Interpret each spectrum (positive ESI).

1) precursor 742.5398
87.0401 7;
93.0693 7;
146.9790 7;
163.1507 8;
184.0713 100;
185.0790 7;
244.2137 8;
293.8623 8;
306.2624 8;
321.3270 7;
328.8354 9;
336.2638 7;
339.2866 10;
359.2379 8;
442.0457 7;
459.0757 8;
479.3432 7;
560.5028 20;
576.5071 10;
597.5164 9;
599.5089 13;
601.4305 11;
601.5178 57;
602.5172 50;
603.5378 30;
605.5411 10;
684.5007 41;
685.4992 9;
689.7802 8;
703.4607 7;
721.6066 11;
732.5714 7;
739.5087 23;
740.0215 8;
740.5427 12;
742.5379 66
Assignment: Ion formula probably C41H77NO8P+. Confidence 0.58. Retention time: 12.3 min.
Assigned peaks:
- 742.5379 = C41H77NO8P+ precursor
- 684.5007 = C39H73O7P+•
- 601.5178 = C39H69O4+
- 560.5028 = C36H66NO3+
- 339.2866 = C21H39O3+
- 336.2638 = C17H39NO3P+
- 306.2624 = C16H36NO4+
- 185.0790 = C9H13O4+
- 184.0713 = C5H15NO4P+
- 93.0693 = C7H9+

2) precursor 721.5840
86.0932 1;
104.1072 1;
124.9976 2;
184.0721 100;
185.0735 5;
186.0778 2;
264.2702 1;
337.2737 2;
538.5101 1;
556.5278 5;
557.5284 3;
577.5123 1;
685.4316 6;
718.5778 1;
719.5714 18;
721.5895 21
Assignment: Likely formula C39H81N2O7P ([M+H]+, ion C39H82N2O7P+). Confidence 0.82. Retention time: 12.5 min.
Assigned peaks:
- 721.5895 = C39H82N2O7P+ precursor
- 556.5278 = C34H70NO4+
- 184.0721 = C5H15NO4P+

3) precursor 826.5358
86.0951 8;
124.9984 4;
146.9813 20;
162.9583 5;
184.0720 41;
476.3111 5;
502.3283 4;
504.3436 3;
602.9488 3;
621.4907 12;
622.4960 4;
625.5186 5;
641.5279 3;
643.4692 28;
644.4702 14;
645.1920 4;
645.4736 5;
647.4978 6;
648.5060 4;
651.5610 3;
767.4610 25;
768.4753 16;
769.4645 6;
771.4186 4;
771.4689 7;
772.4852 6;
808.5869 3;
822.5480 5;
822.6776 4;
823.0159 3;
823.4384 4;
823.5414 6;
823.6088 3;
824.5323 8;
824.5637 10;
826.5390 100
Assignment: Ion formula probably C48H77NO8P+. A better scan would help confirm this. Confidence 0.72. Retention time: 12.6 min.
Assigned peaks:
- 826.5390 = C48H77NO8P+ precursor
- 772.4852 = C44H71NO8P+
- 767.4610 = C45H68O8P+
- 184.0720 = C5H15NO4P+
- 124.9984 = C2H6O4P+
- 86.0951 = C5H12N+

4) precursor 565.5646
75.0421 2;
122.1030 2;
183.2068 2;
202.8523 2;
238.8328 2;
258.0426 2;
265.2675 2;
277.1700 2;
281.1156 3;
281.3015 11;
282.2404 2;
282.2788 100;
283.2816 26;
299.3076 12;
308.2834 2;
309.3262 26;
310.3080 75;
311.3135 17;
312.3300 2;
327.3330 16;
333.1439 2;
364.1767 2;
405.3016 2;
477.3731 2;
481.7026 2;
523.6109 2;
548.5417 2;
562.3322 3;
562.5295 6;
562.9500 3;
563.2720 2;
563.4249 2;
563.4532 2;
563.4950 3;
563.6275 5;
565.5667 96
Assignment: [M+H]+ of C36H72N2O2; probably N-[2-(hexadecanoylamino)ethyl]octadecanamide, CCCCCCCCCCCCCCCCCC(=O)NCCNC(=O)CCCCCCCCCCCCCCC or a near isomer. Likely class: Fatty Acyls. A better scan would help confirm this. Confidence 0.74. Retention time: 12.7 min.
Assigned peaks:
- 565.5667 = C36H73N2O2+ precursor
- 327.3330 = C20H43N2O+
- 310.3080 = C20H40NO+
- 309.3262 = C20H41N2+
- 282.2788 = C18H36NO+
Candidates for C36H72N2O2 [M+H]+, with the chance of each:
- 74% N-[2-(hexadecanoylamino)ethyl]octadecanamide, CCCCCCCCCCCCCCCCCC(=O)NCCNC(=O)CCCCCCCCCCCCCCC
- 26% not listed

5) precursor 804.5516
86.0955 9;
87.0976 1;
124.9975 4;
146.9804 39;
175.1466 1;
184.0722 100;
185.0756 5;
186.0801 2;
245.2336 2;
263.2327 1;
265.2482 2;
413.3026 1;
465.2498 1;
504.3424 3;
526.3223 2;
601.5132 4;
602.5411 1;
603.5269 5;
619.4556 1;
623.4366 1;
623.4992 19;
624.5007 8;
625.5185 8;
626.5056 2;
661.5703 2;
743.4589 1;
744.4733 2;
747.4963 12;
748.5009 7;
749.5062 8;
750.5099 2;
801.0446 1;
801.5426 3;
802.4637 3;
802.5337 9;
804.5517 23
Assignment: Likely the lipid PC 38:7 (C46H78NO8P, [M+H]+). A better scan would help confirm this. Confidence 0.88. Retention time: 12.7 min.
Assigned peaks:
- 804.5517 = C46H79NO8P+ precursor
- 749.5062 = C43H74O8P+
- 601.5132 = C39H69O4+
- 184.0722 = C5H15NO4P+
- 86.0955 = C5H12N+

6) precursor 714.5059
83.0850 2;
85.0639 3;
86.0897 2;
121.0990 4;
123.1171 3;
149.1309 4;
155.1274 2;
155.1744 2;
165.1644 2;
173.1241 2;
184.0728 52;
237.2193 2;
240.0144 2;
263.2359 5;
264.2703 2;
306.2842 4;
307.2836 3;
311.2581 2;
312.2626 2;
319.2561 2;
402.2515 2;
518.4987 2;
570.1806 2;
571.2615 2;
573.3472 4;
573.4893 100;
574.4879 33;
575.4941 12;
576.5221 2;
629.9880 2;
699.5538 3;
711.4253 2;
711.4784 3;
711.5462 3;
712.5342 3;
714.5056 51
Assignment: Composition C39H73NO8P+; not identified further. Retention time: 12.7 min.

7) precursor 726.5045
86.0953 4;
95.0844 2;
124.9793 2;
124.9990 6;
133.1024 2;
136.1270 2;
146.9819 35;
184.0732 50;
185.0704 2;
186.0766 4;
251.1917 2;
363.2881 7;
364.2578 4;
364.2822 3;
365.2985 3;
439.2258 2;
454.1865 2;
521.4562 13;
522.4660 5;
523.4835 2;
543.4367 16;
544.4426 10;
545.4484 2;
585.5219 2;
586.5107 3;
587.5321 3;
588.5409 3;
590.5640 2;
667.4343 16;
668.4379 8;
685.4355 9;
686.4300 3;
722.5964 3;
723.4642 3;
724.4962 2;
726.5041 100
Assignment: Ion formula probably C38H74NNaO8P+. Likely class: Glycerophospholipids. A better scan would help confirm this. Confidence 0.72. Retention time: 12.8 min.
Assigned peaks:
- 726.5041 = C38H74NNaO8P+ precursor
- 587.5321 = C37H72NaO3+
- 586.5107 = C36H69NNaO3+
- 522.4660 = C36H60NO+
- 365.2985 = C21H42NaO3+
- 363.2881 = C23H39O3+
- 86.0953 = C5H12N+

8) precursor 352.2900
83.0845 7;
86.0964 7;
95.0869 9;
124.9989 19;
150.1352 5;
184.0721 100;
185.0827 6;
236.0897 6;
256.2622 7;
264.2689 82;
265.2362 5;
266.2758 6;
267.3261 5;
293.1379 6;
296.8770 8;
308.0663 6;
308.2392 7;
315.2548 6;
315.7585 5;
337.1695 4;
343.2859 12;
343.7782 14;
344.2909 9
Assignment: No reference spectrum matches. Formula: undetermined. Fragments with one fitting formula: 86.0964 C5H12N+, 83.0845 C6H11+. Retention time: 13.0 min.

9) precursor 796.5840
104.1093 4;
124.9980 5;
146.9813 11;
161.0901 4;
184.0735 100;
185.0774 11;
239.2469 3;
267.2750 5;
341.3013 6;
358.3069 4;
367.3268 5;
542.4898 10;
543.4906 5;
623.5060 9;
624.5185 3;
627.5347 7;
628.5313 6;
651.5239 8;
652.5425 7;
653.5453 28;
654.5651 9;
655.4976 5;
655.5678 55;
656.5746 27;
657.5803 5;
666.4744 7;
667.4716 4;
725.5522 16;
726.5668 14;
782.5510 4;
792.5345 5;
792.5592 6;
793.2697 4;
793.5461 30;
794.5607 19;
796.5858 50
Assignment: Composition C45H83NO8P+; not identified further. Retention time: 13.0 min.

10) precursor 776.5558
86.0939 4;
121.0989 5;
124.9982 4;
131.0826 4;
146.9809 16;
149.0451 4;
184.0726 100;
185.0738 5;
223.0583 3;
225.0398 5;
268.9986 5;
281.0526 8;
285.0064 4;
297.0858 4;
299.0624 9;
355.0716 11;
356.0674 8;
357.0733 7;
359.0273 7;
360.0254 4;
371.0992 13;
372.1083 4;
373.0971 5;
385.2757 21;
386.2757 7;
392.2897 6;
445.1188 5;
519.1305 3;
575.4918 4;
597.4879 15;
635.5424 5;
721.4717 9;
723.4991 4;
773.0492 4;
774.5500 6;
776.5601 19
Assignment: Ion formula probably C45H79NO7P+. Likely class: Glycerophospholipids. Confidence 0.68. Retention time: 13.0 min.
Assigned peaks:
- 776.5601 = C45H79NO7P+ precursor
- 392.2897 = C20H43NO4P+
- 385.2757 = C28H35N+•
- 297.0858 = C14H18O5P+
- 184.0726 = C5H15NO4P+

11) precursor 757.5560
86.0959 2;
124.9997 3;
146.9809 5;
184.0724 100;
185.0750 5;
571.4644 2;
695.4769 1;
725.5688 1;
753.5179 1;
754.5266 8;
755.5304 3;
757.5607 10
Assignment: Likely the lipid PC 34:3 (C42H78NO8P, [M+H]+). What was isolated is the M+1 isotope of that ion. Confidence 0.85. Retention time: 13.1 min.

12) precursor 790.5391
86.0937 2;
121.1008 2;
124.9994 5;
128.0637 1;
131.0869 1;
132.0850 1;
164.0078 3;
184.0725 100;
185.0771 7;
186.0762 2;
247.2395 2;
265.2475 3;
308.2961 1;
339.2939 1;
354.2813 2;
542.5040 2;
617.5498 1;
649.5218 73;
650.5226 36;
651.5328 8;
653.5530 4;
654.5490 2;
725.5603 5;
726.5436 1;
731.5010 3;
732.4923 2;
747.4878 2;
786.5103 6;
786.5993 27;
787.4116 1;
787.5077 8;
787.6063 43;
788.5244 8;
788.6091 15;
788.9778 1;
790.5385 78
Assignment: Composition C45H77NO8P+; not identified further. Retention time: 13.2 min.

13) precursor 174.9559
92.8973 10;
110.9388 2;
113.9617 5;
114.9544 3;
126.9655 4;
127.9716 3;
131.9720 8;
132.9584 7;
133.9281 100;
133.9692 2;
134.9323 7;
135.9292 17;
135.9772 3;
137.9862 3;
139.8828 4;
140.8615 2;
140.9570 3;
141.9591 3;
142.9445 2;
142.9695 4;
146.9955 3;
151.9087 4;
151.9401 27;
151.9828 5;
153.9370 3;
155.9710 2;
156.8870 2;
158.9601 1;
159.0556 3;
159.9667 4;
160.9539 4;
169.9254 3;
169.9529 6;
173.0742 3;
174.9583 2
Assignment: Likely inorganic or metal-containing ion. Confidence 0.80. Retention time: 13.3 min.

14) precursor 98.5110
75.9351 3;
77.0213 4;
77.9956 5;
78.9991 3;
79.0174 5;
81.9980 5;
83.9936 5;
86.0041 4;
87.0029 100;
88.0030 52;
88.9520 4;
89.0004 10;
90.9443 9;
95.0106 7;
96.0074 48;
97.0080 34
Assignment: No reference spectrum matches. Formula: undetermined. Retention time: 13.4 min.

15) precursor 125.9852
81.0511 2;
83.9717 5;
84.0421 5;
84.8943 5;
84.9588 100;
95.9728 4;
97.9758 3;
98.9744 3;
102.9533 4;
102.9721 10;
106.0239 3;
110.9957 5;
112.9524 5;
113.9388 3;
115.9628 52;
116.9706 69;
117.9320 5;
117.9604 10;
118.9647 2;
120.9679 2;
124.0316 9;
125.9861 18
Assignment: Likely inorganic or metal-containing ion. Confidence 0.80. Retention time: 13.4 min.

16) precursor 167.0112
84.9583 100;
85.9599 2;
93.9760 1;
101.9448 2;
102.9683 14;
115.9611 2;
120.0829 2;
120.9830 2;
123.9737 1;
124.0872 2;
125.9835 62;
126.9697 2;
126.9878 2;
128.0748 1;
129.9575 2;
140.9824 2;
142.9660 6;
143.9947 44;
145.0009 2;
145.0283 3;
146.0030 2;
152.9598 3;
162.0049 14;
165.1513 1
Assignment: Likely inorganic or metal-containing ion. Confidence 0.80. Retention time: 13.4 min.

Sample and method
Organism: Mus musculus
Instrument: Bruker impact HD (Q-TOF)
Preparation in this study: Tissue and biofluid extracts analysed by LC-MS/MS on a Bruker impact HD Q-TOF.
Time: embryonic day 17.5
Data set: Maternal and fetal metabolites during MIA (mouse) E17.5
